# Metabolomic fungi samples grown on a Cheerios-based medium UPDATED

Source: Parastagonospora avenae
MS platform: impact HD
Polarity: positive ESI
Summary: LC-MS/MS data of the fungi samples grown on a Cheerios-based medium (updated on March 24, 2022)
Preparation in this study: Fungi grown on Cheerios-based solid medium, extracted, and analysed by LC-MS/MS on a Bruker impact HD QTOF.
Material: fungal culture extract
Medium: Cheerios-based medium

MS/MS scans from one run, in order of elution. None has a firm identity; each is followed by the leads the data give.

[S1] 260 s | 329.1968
209.1907 = 999 <C14H25O+>, 121.1003 = 335 <C9H13+>, 95.0856 = 276 <C7H11+>, 191.1804 = 272 <C14H23+>, 123.0808 = 234,
107.0864 = 227 <C8H11+>, 81.0714 = 167, 255.1994 = 165, 265.1805 = 160 <C16H25O3+ loss of CH2O2 + H2O>, 109.1020 = 159 <C8H13+>,
135.1147 = 153, 145.1015 = 134 <C11H13+>, 123.1174 = 130 <C9H15+>, 117.0704 = 125 <C9H9+>, 219.1782 = 119,
101.0232 = 116 <C4H5O3+>, 83.0885 = 113, 139.1122 = 90 <C9H15O+>
Call: [M+H]+ of C17H28O6; probably CCCCCCCCCCC(C(=O)O)C1(C(=O)O)CCC(=O)O1 or a near isomer.
Chance of each structure for C17H28O6 [M+H]+: CCCCCCCCCCC(C(=O)O)C1(C(=O)O)CCC(=O)O1 (88%); not listed (12%)

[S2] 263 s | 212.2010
212.2014 = 999 <C13H26NO+ (precursor)>, 170.1548 = 480 <C10H20NO+ loss of C3H6>, 123.1155 = 130 <C9H15+ loss of C4H11NO>, 72.0458 = 97, 109.0638 = 77 <C7H9O+>,
123.0805 = 75, 81.0715 = 70, 69.0702 = 62 <C5H9+>, 191.0000 = 59, 171.1574 = 58,
95.0854 = 53 <C7H11+>, 110.0966 = 53 <C7H12N+>, 159.1177 = 52, 169.0654 = 51, 142.1169 = 46
Call: Likely formula C13H25NO ([M+H]+, ion C13H26NO+).
Chance of each structure for C13H25NO [M+H]+: N-Ethyl-4-menthane-3-carboxamide, CCNC(=O)C1CC(C)CCC1C(C)C (33%); N,N,2-trimethyl-1-propan-2-ylcyclohexane-1-carboxamide, CC(C)C1(C(=O)N(C)C)CCCCC1C (3%); not listed (64%)

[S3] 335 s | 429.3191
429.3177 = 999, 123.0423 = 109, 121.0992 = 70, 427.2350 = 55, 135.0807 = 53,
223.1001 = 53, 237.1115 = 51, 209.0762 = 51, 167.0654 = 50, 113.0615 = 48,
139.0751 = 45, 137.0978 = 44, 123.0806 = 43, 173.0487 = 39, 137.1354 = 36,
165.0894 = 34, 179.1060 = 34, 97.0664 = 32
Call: By mass alone: 135.0807 C9H11O+.

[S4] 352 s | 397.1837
209.0777 = 999, 123.0428 = 777, 179.1081 = 472, 139.0739 = 467, 267.1229 = 465,
181.0826 = 435, 95.0864 = 425 <C7H11+>, 155.0708 = 382 <C8H11O3+>, 395.3533 = 332, 110.1067 = 330,
125.0989 = 320, 123.0795 = 315, 137.0967 = 305 <C9H13O+>, 107.0850 = 302 <C8H11+>, 251.1246 = 292 <C12H20NaO4+>,
98.0693 = 275, 337.1638 = 262, 123.1185 = 245
Call: Best ion formula, uncertain: C18H30NaO8+. The call may need more than this one scan.

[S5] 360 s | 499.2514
123.0428 = 999, 237.1082 = 784, 123.0789 = 535, 255.1222 = 523, 195.0994 = 499,
223.0963 = 462 <C12H15O4+>, 209.0791 = 450, 183.0619 = 421, 137.0566 = 419, 181.0858 = 410,
193.0828 = 398, 253.1081 = 398 <C13H17O5+>, 121.0639 = 397, 295.1539 = 350, 499.2519 = 334 <C23H40NaO10+ (precursor)>,
197.0806 = 331, 497.2327 = 303, 139.0737 = 298 <C6H12NaO2+>
Call: Best ion formula, uncertain: C23H40NaO10+.

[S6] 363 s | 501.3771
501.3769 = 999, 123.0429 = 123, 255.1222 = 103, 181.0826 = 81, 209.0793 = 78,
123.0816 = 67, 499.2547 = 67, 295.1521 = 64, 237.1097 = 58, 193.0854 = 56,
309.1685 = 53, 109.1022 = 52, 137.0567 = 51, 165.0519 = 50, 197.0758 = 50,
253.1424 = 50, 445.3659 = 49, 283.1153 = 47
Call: Unknown.

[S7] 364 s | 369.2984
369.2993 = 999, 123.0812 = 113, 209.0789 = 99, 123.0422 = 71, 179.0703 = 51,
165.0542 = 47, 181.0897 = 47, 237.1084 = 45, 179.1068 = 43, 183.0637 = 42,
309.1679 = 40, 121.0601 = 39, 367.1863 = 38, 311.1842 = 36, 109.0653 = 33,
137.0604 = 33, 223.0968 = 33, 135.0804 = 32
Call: By mass alone: 109.0653 C7H9O+.

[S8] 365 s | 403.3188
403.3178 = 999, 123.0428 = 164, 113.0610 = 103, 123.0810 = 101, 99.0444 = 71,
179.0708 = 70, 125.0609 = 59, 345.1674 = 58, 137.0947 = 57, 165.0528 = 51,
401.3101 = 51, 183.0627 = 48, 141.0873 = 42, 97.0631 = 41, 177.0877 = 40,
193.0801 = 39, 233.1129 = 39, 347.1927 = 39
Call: By mass alone: 99.0444 C5H7O2+.

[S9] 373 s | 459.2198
457.3521 = 999, 123.0410 = 403, 197.0800 = 384, 255.1197 = 315, 137.0562 = 310,
181.0835 = 283, 329.1599 = 198 <C16H25O7+>, 123.0789 = 196, 183.0623 = 150, 165.0519 = 149,
137.0953 = 147 <C9H13O+>, 193.0828 = 142, 197.1157 = 118, 209.0776 = 118, 95.0478 = 113 <C6H7O+>,
211.0909 = 109, 269.1415 = 107, 169.0874 = 105
Call: Best ion formula, uncertain: C20H36NaO10+. Another ion of the same compound would help confirm this.

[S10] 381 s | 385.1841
255.1222 = 999, 197.0790 = 430, 123.0420 = 423, 121.0629 = 328, 181.0859 = 324,
123.0794 = 310, 183.0610 = 249, 383.3130 = 235, 165.0535 = 193, 179.0683 = 173,
295.1560 = 123, 138.0651 = 117, 95.0471 = 114 <C4H8NaO+>, 195.1014 = 114, 153.0903 = 105 <C9H13O2+>,
253.1035 = 100 <C11H18NaO5+>, 253.1432 = 97 <C14H21O4+>, 385.1814 = 97 <C17H30NaO8+ (precursor)>
Call: Best ion formula, uncertain: C17H30NaO8+.

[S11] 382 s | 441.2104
123.0413 = 999, 181.0843 = 560, 197.0784 = 536, 179.0675 = 470, 123.0811 = 428,
237.1103 = 415, 137.0569 = 370, 139.0760 = 366 <C8H11O2+>, 193.0827 = 358, 439.2336 = 350,
223.0916 = 320, 163.0728 = 295, 251.1245 = 292 <C12H20NaO4+>, 195.1006 = 290, 255.1199 = 283,
221.1169 = 279 <C13H17O3+>, 438.4059 = 234, 237.1423 = 224
Call: Likely formula C20H34O9 ([M+Na]+, ion C20H34NaO9+). A better scan would help confirm this.

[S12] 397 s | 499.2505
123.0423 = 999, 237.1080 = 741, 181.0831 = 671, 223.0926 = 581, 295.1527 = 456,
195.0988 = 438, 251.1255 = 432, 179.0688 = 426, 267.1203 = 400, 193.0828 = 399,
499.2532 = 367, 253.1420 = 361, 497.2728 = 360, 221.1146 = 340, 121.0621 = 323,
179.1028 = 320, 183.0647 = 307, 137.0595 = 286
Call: Formula candidates: C23H40NaO10+ (95% of fragment height).

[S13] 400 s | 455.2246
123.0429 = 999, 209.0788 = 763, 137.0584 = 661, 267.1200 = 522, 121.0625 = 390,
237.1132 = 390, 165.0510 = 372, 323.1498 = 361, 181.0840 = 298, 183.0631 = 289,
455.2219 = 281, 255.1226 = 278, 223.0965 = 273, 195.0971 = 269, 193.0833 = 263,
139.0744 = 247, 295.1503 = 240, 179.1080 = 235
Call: Not annotated.

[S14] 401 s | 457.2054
123.0415 = 999, 181.0826 = 701, 193.0831 = 680, 137.0582 = 629, 209.0792 = 615,
255.1203 = 548, 267.1216 = 460, 197.0793 = 433, 223.0953 = 395, 121.0629 = 392,
455.2272 = 329, 183.0625 = 323, 295.1540 = 313, 195.0992 = 311, 165.0507 = 278,
325.1618 = 274 <C15H26NaO6+>, 179.1061 = 258 <C11H15O2+>, 179.0705 = 254
Call: Best ion formula, uncertain: C20H34NaO10+. A better scan would help confirm this.

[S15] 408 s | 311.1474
181.0834 = 999, 123.0403 = 618, 102.0911 = 452, 309.1347 = 424, 88.0752 = 335,
221.1183 = 321 <C13H17O3+ loss of CH7NaO3>, 183.0634 = 255, 309.1655 = 244, 251.1284 = 237 <C14H19O4+ loss of H5NaO2>, 123.0826 = 236,
237.1145 = 190, 179.0680 = 183, 253.1418 = 172, 116.1070 = 171, 311.1497 = 146,
137.0976 = 144, 135.1156 = 143 <C10H15+>, 121.1003 = 134 <C9H13+>
Call: Best ion formula, uncertain: C14H24NaO6+. A better scan would help confirm this.
